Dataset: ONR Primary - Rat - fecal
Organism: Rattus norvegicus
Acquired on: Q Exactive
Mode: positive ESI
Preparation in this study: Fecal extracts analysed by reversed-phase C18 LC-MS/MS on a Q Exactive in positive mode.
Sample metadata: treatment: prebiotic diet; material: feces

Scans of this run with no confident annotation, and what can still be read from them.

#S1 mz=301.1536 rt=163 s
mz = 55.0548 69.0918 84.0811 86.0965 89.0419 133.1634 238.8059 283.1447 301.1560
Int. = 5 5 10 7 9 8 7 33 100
ann = [C4H7+] - [C5H10N+] [C5H12N+] - - - [C17H19N2O2+ (loss of H2O)] [C17H21N2O3+ precursor]
Call: C17H21N2O3+; most likely C17H20N2O3 as [M+H]+. No structure assigned. Confidence 0.82.
Candidates for C17H20N2O3 [M+H]+, with the chance of each: CC(O)c1onc(-c2ccccc2)c1C(=O)N1CCCCC1 (0.17) | something else (0.83)

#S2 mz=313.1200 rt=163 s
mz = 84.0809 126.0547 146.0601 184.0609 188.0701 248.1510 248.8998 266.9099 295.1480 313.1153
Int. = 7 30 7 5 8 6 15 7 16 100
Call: By mass alone: 84.0809 C5H10N+. Possible markers: 84.0809 (lysine or pipecolate immonium). Formula: undetermined. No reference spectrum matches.

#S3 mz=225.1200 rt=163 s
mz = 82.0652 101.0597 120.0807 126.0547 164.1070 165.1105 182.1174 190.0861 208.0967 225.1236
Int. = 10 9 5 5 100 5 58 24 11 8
ann = [C5H8N+] [C5H9O2+] [C8H10N+] [C6H8NO2+ (loss of C5H9NO)] [C10H14NO+ (loss of CH3NO2)] - [C10H16NO2+ (loss of HNCO)] [C11H12NO2+ (loss of H2O + NH3)] [C11H14NO3+ (loss of NH3)] [C11H17N2O3+ precursor]
Call: C11H17N2O3+; most likely C11H16N2O3 as [M+H]+. No structure assigned. Confidence 0.87.

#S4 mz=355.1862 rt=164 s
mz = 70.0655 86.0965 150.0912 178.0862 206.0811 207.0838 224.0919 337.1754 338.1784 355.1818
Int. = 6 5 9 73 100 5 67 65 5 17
ann = [C4H8N+] [C5H12N+] [C9H12NO+] [C10H12NO2+] [C11H12NO3+] - [C11H14NO4+] [C17H25N2O5+ (loss of H2O)] - -
Call: Ion formula probably C17H27N2O6+. Confidence 0.54.

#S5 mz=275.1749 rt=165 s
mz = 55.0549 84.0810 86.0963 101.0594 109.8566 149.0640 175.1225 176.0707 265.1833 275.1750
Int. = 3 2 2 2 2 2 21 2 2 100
ann = [C4H7+] [C5H10N+] [C5H12N+] [C5H9O2+] - - [C11H15N2+] [C10H10NO2+ (loss of C6H13N)] - [C16H23N2O2+ precursor]
Call: Ion formula probably C16H23N2O2+. Confidence 0.72.

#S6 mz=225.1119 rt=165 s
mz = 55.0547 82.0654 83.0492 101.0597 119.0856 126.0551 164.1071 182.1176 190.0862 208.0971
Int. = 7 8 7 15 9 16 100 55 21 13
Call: Ion formula probably C12H17O4+. This ion alone may not settle the call. Much of the strong signal is not assigned to this ion.

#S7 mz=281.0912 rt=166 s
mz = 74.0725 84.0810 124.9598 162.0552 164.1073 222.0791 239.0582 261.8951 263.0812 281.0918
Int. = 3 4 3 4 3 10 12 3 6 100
ann = - - - [C9H8NO2+] - [C14H10N2O+•] [C14H9NO3+•] - [C16H11N2O2+ (loss of H2O)] [C16H13N2O3+ precursor]
Call: C16H13N2O3+; most likely C16H12N2O3 as [M+H]+. No structure assigned. A better scan would help confirm this. Confidence 0.80.

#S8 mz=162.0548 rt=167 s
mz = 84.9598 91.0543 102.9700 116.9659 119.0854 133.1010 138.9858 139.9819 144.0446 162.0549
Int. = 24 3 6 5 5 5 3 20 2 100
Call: Ion formula probably C9H8NO2+. A better scan would help confirm this.

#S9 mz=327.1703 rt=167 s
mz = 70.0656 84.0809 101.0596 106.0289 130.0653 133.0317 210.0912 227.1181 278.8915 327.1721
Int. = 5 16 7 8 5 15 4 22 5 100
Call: By mass alone: 130.0653 C9H8N+, 84.0809 C5H10N+, 70.0656 C4H8N+. Possible markers: 130.0653 (indole methylene), 84.0809 (lysine or pipecolate immonium), 70.0656 (proline immonium). Formula: undetermined. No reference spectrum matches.

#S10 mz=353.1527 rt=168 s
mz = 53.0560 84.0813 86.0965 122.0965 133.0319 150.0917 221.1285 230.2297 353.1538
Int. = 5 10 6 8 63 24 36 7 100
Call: By mass alone: 150.0917 C9H12NO+, 122.0965 C8H12N+, 86.0965 C5H12N+, 84.0813 C5H10N+. Possible markers: 84.0813 (lysine or pipecolate immonium). Formula candidates: C17H25N2O4S+ (score 0.35, explains 85%). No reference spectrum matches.

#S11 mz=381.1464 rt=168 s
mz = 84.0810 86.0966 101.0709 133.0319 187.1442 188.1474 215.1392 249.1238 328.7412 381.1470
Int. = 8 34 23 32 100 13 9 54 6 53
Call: By mass alone: 101.0709 C4H9N2O+, 86.0966 C5H12N+, 84.0810 C5H10N+. Possible markers: 86.0966 (leucine or isoleucine immonium). Formula candidates: C18H25N2O5S+ (score 0.32, explains 76%). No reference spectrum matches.

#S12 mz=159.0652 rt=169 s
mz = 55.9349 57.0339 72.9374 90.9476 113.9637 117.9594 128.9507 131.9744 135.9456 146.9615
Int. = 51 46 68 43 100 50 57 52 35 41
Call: Ion formula probably C7H11O4+. A better scan would help confirm this. Much of the strong signal is not assigned to this ion.

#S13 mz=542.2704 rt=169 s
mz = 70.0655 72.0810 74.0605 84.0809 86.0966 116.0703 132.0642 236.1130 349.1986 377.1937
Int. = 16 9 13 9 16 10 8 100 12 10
ann = [C4H8N+] [C4H10N+] [C3H8NO+] [C5H10N+] [C5H12N+] [C5H10NO2+] - [C9H18NO6+] [C15H29N2O7+] -
Call: C25H40N3O10+; most likely C25H39N3O10 as [M+H]+. No structure assigned. Likely class: Carboxylic acids and derivatives. Confidence 0.88.
Candidates for C25H39N3O10 [M+H]+, with the chance of each: CC(C)CC(NC(=O)C(NCC(=O)C(O)C(O)C(O)CO)C(C)O)C(=O)NC(Cc1ccccc1)C(=O)O (in silico) (0.07) | CCC(C)C(NC(=O)C(NCC(=O)C(O)C(O)C(O)CO)C(C)O)C(=O)NC(Cc1ccccc1)C(=O)O (in silico) (0.05) | something else (0.88)

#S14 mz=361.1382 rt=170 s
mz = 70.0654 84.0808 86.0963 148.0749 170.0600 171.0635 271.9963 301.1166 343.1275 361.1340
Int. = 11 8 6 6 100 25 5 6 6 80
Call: By mass alone: 86.0963 C5H12N+, 84.0808 C5H10N+, 70.0654 C4H8N+. Formula: undetermined. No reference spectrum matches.

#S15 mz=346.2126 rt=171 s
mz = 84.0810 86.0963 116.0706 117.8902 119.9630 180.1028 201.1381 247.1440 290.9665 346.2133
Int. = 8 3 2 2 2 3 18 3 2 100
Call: By mass alone: 116.0706 C5H10NO2+, 86.0963 C5H12N+, 84.0810 C5H10N+. Possible markers: 86.0963 (leucine or isoleucine immonium), 84.0810 (lysine or pipecolate immonium). Formula candidates: C19H28N3O3+ (score 0.49, explains 70%). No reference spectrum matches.
